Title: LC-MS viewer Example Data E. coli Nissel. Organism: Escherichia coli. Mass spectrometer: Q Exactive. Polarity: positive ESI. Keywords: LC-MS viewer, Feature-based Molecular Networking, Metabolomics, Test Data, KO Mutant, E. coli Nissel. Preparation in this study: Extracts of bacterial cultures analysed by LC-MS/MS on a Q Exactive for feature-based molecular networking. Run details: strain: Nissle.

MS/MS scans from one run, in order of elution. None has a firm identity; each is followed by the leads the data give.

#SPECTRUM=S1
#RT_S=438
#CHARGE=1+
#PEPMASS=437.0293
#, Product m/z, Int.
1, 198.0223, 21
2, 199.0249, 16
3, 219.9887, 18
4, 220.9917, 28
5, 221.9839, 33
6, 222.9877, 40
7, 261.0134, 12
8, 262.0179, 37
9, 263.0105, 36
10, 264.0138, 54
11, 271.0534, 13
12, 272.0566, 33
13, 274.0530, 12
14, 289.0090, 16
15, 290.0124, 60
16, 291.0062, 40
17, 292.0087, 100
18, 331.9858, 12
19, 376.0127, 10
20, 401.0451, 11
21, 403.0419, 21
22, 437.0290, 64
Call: Likely iron adduct ion: FeC17H16N3O6Na+.

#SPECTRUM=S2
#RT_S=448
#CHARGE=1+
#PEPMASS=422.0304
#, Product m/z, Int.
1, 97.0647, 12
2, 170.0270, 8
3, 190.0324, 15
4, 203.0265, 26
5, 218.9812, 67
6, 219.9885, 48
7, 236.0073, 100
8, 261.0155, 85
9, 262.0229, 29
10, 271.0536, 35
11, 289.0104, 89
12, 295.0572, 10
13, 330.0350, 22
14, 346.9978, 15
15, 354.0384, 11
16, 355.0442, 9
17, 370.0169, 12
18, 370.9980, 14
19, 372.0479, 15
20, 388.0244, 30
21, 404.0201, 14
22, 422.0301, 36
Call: Ion formula probably C17H16N3O4S3+.
Peak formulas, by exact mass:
97.0647 = C6H9O+
170.0270 = C7H8NO2S+
190.0324 = C10H8NOS+
203.0265 = C10H7N2OS+
219.9885 = C10H6NOS2+
236.0073 = C10H8N2OS2+•
261.0155 = C12H9N2OS2+ (loss of C5H7NO3S)
262.0229 = C12H10N2OS2+•
271.0536 = C14H11N2O2S+ (loss of C3H5NO2S2)
289.0104 = C13H9N2O2S2+ (loss of C4H7NO2S)
346.9978 = C15H11N2O2S3+ (loss of C2H5NO2)
372.0479 = C17H14N3O3S2+ (loss of H2OS)
404.0201 = C17H14N3O3S3+ (loss of H2O)
422.0301 = C17H16N3O4S3+ (precursor)

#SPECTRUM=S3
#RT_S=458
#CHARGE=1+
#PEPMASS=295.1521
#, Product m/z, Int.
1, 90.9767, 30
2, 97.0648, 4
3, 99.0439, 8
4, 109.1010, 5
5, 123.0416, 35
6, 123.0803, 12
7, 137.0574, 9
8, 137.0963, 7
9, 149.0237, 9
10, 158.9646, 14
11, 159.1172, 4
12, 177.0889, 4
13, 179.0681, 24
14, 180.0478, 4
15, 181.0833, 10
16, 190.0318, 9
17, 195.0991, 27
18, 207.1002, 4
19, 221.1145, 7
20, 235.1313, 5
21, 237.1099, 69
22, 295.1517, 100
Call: Ion formula probably C14H24NaO5+.
Peak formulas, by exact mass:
97.0648 = C6H9O+ (loss of C8H15NaO4)
99.0439 = C5H7O2+ (loss of C9H17NaO3)
109.1010 = C8H13+ (loss of C6H11NaO5)
123.0416 = C5H8NaO2+ (loss of C9H16O3)
123.0803 = C8H11O+ (loss of C6H13NaO4)
137.0574 = C6H10NaO2+ (loss of C8H14O3)
137.0963 = C9H13O+ (loss of C5H11NaO4)
159.1172 = C12H15+ (loss of C2H9NaO5)
177.0889 = C9H14NaO2+ (loss of C5H10O3)
179.0681 = C8H12NaO3+ (loss of C6H12O2)
181.0833 = C8H14NaO3+ (loss of C6H10O2)
195.0991 = C9H16NaO3+ (loss of C5H8O2)
207.1002 = C10H16NaO3+ (loss of C4H8O2)
221.1145 = C11H18NaO3+ (loss of C3H6O2)
235.1313 = C12H20NaO3+ (loss of C2H4O2)
237.1099 = C11H18NaO4+ (loss of C3H6O)
295.1517 = C14H24NaO5+ (precursor)

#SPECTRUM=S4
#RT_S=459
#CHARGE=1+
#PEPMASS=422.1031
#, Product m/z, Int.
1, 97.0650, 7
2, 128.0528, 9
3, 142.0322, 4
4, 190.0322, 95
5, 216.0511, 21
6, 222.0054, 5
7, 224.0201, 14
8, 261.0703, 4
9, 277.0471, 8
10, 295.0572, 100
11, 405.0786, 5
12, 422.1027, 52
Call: Formula candidates: C18H20N3O7S+ (score 0.54, explains 92%). The first would be C18H19N3O7S as [M+H]+. Under C18H20N3O7S+: fragments: 295.0572 C12H11N2O7+, 261.0703 C13H13N2O2S+, 224.0201 C9H6NO6+, 216.0511 C8H10NO6+, 190.0322 C10H8NOS+, 142.0322 C6H8NOS+, 128.0528 C6H10NS+, 97.0650 C6H9O+.

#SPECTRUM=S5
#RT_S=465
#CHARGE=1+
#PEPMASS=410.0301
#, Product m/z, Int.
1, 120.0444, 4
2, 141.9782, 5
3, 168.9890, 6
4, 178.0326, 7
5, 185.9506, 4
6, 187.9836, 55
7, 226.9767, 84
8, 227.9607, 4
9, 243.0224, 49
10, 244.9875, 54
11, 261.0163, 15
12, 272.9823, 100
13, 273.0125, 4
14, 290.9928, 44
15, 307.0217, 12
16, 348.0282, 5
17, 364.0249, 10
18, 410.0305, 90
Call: Formula candidates: C10H17N3NaO9S2+ (score 0.25, explains 95%).

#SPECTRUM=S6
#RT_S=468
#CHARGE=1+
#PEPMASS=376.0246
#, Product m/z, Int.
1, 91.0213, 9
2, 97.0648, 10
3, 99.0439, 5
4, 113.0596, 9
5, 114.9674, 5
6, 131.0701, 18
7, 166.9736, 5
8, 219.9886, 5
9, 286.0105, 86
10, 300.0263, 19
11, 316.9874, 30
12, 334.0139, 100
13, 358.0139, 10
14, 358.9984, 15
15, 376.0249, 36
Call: Ion formula probably C16H14N3O2S3+.
Peak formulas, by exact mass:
91.0213 = C3H7OS+
97.0648 = C6H9O+
99.0439 = C5H7O2+
113.0596 = C6H9O2+
114.9674 = C4H3S2+
219.9886 = C10H6NOS2+ (loss of C6H8N2OS)
286.0105 = C13H8N3OS2+ (loss of C3H6OS)
300.0263 = C14H10N3OS2+ (loss of C2H4OS)
316.9874 = C14H9N2OS3+ (loss of C2H5NO)
334.0139 = C14H12N3OS3+ (loss of C2H2O)
358.0139 = C16H12N3OS3+ (loss of H2O)
358.9984 = C16H11N2O2S3+ (loss of NH3)
376.0249 = C16H14N3O2S3+ (precursor)

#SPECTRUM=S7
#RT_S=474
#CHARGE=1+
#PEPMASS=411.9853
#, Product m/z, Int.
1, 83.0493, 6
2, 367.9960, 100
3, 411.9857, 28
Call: Formula candidates: C16H15BrNO5S+ (score 0.15, explains 82%). Neutral losses: CO2 to 367.9960. Low-mass fragments fit 83.0493 C5H7O+.

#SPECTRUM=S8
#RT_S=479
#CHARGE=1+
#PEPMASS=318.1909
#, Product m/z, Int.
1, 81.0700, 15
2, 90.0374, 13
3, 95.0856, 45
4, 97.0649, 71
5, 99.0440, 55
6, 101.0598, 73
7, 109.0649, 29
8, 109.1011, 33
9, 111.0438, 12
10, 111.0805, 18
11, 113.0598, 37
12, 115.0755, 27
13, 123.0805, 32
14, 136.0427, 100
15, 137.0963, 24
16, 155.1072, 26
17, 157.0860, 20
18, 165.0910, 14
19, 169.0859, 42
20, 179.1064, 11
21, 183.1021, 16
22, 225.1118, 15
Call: Ion C15H28NO6+, likely [M+NH4]+ of C15H24O6; structure open.
Peak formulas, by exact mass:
81.0700 = C6H9+
95.0856 = C7H11+
97.0649 = C6H9O+
99.0440 = C5H7O2+
101.0598 = C5H9O2+
109.0649 = C7H9O+
109.1011 = C8H13+
111.0438 = C6H7O2+
111.0805 = C7H11O+
113.0598 = C6H9O2+
115.0755 = C6H11O2+
123.0805 = C8H11O+ (loss of C7H17NO5)
137.0963 = C9H13O+ (loss of C6H15NO5)
155.1072 = C9H15O2+ (loss of C6H13NO4)
157.0860 = C8H13O3+ (loss of C7H15NO3)
165.0910 = C10H13O2+ (loss of C5H15NO4)
169.0859 = C9H13O3+ (loss of C6H15NO3)
183.1021 = C10H15O3+ (loss of C5H13NO3)
225.1118 = C12H17O4+ (loss of C3H11NO2)

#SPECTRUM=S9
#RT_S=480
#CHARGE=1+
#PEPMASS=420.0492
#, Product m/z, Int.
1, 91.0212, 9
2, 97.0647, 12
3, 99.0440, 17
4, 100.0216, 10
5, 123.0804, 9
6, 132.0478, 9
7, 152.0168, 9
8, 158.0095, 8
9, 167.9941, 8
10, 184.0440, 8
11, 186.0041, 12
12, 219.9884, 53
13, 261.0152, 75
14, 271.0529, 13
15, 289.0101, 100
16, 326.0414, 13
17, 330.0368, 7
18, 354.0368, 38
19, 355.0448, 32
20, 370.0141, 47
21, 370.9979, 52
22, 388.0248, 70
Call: Formula candidates: C17H14N3O8S+ (score 0.63, explains 94%). Under C17H14N3O8S+: fragment formulas: 388.0248 C16H10N3O7S+, 330.0368 C14H8N3O7+, 326.0414 C15H8N3O6+, 271.0529 C14H11N2O2S+, 186.0041 C6H4NO6+, 152.0168 C7H6NOS+, 100.0216 C4H6NS+, 99.0440 C5H7O2+, 91.0212 C3H7OS+.

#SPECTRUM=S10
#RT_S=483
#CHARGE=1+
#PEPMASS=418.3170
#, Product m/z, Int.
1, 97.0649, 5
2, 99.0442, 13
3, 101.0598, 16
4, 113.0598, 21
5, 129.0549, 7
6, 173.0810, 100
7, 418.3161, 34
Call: Formula candidates: C22H44NO6+ (score 0.78, explains 94%). Under C22H44NO6+: fragments: 173.0810 C8H13O4+, 129.0549 C6H9O3+, 113.0598 C6H9O2+, 101.0598 C5H9O2+, 99.0442 C5H7O2+, 97.0649 C6H9O+.

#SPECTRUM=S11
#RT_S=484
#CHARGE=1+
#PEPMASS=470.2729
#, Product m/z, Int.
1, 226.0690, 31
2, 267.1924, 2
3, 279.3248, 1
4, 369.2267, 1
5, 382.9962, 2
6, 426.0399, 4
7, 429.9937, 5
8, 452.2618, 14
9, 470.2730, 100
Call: Ion C22H41NNaO8+, likely [M+Na]+ of C22H41NO8; structure open. This ion alone may not settle the call.
Peak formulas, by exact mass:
226.0690 = C8H13NNaO5+
267.1924 = C14H28NaO3+
452.2618 = C22H39NNaO7+ (loss of H2O)
470.2730 = C22H41NNaO8+ (precursor)

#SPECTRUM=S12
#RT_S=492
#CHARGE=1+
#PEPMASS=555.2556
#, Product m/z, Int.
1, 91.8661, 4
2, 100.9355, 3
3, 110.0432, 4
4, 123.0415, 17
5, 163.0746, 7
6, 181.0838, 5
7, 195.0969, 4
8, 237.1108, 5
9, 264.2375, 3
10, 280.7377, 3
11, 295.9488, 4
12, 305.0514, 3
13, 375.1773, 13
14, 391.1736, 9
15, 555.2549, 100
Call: Ion formula probably C29H40NaO9+.
Peak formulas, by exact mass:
123.0415 = C5H8NaO2+
163.0746 = C10H11O2+
181.0838 = C8H14NaO3+
237.1108 = C11H18NaO4+
375.1773 = C19H28NaO6+ (loss of C10H12O3)
555.2549 = C29H40NaO9+ (precursor)

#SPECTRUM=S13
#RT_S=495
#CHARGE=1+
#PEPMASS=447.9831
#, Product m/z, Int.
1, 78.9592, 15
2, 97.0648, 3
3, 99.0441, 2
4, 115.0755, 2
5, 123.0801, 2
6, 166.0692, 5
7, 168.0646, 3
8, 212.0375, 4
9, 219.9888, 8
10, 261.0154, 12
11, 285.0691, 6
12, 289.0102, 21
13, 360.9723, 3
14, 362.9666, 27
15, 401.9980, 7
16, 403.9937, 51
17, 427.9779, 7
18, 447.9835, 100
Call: Neutral losses: HF to 427.9779, CO2 to 403.9937. Low-mass fragments fit 97.0648 C6H9O+.

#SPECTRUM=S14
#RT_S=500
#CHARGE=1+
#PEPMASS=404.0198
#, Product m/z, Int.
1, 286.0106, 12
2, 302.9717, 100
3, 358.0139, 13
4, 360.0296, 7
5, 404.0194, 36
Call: Ion C17H14N3O3S3+, likely [M+H]+ of C17H13N3O3S3; structure open.
Peak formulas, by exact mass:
286.0106 = C13H8N3OS2+ (loss of C4H6O2S)
302.9717 = C13H7N2OS3+ (loss of C4H7NO2)
358.0139 = C16H12N3OS3+ (loss of CH2O2)
360.0296 = C16H14N3OS3+ (loss of CO2)
404.0194 = C17H14N3O3S3+ (precursor)
Ranked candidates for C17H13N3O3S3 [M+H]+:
0.15 CC1(C(=O)O)CSC(c2csc(-c3csc(-c4ccccc4O)n3)n2)=N1 (in silico)
0.85 not listed

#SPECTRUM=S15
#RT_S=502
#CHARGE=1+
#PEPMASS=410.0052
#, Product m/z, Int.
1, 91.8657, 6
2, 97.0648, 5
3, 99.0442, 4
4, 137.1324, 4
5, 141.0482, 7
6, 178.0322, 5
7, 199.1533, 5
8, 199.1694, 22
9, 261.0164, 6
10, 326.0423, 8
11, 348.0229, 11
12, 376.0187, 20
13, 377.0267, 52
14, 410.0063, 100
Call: Ion C17H13N3NaO2S3+, likely [M+Na]+ of C17H13N3O2S3; structure open. This ion alone may not settle the call.
Peak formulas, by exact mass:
99.0442 = C5H7O2+
178.0322 = C9H8NOS+
261.0164 = C12H9N2OS2+ (loss of C5H4NNaOS)
326.0423 = C16H12N3OS2+ (loss of CHNaOS)
348.0229 = C16H11N3NaOS2+ (loss of CH2OS)
376.0187 = C17H11N3NaO2S2+ (loss of H2S)
377.0267 = C17H12N3NaO2S2+•
410.0063 = C17H13N3NaO2S3+ (precursor)

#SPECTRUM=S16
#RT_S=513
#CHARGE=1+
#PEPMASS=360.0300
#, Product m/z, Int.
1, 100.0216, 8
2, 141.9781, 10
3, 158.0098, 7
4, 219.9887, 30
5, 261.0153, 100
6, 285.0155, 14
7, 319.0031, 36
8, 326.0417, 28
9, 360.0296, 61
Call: Formula candidates: C10H15N3NaO6S2+ (score 0.11, explains 95%). Neutral losses: H2S to 326.0417.

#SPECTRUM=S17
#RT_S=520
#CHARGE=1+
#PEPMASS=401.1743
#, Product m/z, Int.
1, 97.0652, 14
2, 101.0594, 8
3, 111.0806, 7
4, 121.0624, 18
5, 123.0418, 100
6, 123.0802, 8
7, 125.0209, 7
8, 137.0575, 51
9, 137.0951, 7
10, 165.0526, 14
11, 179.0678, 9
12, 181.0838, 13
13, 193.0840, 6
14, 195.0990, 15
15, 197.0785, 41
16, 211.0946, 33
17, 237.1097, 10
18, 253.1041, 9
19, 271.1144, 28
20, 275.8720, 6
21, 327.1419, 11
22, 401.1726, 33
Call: Low-mass fragments fit 111.0806 C7H11O+, 97.0652 C6H9O+.

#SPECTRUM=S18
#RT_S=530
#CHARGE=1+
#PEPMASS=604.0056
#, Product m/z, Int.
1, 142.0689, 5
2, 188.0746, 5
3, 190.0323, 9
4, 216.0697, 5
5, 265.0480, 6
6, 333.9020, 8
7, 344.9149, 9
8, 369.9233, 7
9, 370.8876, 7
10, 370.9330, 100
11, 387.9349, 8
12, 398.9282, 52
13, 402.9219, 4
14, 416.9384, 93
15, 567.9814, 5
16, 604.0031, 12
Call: Reads as inorganic or metal-containing ion.

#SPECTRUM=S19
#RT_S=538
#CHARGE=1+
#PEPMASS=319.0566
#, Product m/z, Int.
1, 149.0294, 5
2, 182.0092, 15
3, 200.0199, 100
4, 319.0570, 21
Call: Formula candidates: C14H11N2O7+ (score 0.56, explains 65%); C15H15N2O2S2+ (score 0.43, explains 95%). Under C14H11N2O7+: fragments: 200.0199 C7H6NO6+, 182.0092 C7H4NO5+.

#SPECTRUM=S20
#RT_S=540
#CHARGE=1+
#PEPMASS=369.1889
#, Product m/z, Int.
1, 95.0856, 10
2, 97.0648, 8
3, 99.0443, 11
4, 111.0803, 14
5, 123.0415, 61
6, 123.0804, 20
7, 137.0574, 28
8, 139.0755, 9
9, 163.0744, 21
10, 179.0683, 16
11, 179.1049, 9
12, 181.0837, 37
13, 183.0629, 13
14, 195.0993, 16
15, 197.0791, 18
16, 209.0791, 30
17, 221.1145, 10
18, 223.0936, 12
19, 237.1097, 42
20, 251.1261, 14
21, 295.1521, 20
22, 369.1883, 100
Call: Ion formula probably C17H30NaO7+. This ion alone may not settle the call.
Peak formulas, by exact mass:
95.0856 = C7H11+
97.0648 = C6H9O+
99.0443 = C5H7O2+
111.0803 = C7H11O+
123.0415 = C5H8NaO2+
123.0804 = C8H11O+
137.0574 = C6H10NaO2+
139.0755 = C8H11O2+
179.0683 = C8H12NaO3+ (loss of C9H18O4)
179.1049 = C9H16NaO2+ (loss of C8H14O5)
181.0837 = C8H14NaO3+ (loss of C9H16O4)
183.0629 = C7H12NaO4+ (loss of C10H18O3)
195.0993 = C9H16NaO3+ (loss of C8H14O4)
197.0791 = C8H14NaO4+ (loss of C9H16O3)
209.0791 = C9H14NaO4+ (loss of C8H16O3)
221.1145 = C11H18NaO3+ (loss of C6H12O4)
223.0936 = C10H16NaO4+ (loss of C7H14O3)
237.1097 = C11H18NaO4+ (loss of C6H12O3)
251.1261 = C12H20NaO4+ (loss of C5H10O3)
295.1521 = C14H24NaO5+ (loss of C3H6O2)
369.1883 = C17H30NaO7+ (precursor)

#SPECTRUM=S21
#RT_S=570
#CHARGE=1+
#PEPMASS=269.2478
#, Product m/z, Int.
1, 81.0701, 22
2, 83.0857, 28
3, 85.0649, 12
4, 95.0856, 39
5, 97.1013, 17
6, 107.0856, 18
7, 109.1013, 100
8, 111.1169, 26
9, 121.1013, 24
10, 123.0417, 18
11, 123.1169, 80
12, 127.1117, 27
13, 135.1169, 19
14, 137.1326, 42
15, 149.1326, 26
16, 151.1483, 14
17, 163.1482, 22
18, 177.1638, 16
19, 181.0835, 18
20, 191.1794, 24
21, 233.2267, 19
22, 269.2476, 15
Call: Ion C17H33O2+, likely [M+H]+ of C17H32O2; structure open.
Peak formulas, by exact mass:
81.0701 = C6H9+ (loss of C11H24O2)
83.0857 = C6H11+ (loss of C11H22O2)
85.0649 = C5H9O+ (loss of C12H24O)
95.0856 = C7H11+ (loss of C10H22O2)
97.1013 = C7H13+ (loss of C10H20O2)
107.0856 = C8H11+ (loss of C9H22O2)
109.1013 = C8H13+ (loss of C9H20O2)
111.1169 = C8H15+ (loss of C9H18O2)
121.1013 = C9H13+ (loss of C8H20O2)
123.1169 = C9H15+ (loss of C8H18O2)
127.1117 = C8H15O+ (loss of C9H18O)
135.1169 = C10H15+ (loss of C7H18O2)
137.1326 = C10H17+ (loss of C7H16O2)
151.1483 = C11H19+ (loss of C6H14O2)
191.1794 = C14H23+ (loss of C3H10O2)
233.2267 = C17H29+ (loss of 2 H2O)
269.2476 = C17H33O2+ (precursor)

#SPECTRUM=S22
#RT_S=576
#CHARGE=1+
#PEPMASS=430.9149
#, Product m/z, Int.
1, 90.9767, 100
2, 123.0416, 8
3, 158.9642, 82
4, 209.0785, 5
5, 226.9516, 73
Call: Likely salt cluster ion: C6H6O12Na7+.
